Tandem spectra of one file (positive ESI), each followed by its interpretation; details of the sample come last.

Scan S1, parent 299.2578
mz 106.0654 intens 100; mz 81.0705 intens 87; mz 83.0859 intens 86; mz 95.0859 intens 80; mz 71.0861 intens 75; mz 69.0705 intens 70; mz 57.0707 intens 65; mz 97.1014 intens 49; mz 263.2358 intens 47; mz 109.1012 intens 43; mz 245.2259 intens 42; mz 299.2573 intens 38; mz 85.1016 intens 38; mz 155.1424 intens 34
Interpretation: Ion formula C18H35O3+; adduct and structure open. Retention 10.2 min.
Ranked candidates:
FA 18:1+1O, CCCCCCCCC1OC1CCCCCCCC(=O)O as [M+H]+: 25%
9,10-Dihydroxystearic acid, CCCCCCCCC(O)C(O)CCCCCCCC(=O)O as [M+H-H2O]+: 5%
not listed: 70%
Peak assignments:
57.0707 C4H9+
69.0705 C5H9+
71.0861 C5H11+
81.0705 C6H9+
83.0859 C6H11+
85.1016 C6H13+
95.0859 C7H11+
97.1014 C7H13+
109.1012 C8H13+
155.1424 C10H19O+
245.2259 C18H29+ (loss of 3 H2O)
299.2573 C18H35O3+ precursor

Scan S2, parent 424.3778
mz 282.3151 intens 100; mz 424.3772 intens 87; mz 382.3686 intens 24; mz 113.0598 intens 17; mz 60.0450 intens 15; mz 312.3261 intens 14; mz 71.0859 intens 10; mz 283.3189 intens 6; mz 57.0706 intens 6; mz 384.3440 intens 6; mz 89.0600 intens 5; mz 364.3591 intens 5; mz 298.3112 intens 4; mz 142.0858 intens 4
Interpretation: Best ion formula, uncertain: C26H50NO3+. Retention 10.2 min.
Peak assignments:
57.0706 C4H9+
60.0450 C2H6NO+
71.0859 C5H11+
113.0598 C6H9O2+
142.0858 C7H12NO2+
282.3151 C19H40N+
298.3112 C19H40NO+
312.3261 C20H42NO+
364.3591 C24H46NO+ (loss of C2H4O2)
382.3686 C24H48NO2+ (loss of C2H2O)
424.3772 C26H50NO3+ precursor

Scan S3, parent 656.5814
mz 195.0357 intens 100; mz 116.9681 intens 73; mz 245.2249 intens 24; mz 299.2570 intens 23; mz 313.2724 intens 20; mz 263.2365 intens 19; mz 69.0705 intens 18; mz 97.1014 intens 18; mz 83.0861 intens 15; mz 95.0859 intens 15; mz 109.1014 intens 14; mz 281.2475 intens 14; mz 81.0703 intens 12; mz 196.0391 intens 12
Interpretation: Best ion formula, uncertain: C39H78NO6+. This spectrum alone may not be enough to confirm it. Retention 10.2 min.

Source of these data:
Organism or sample type: Homo sapiens
Acquired on: Q-Exactive MS
Study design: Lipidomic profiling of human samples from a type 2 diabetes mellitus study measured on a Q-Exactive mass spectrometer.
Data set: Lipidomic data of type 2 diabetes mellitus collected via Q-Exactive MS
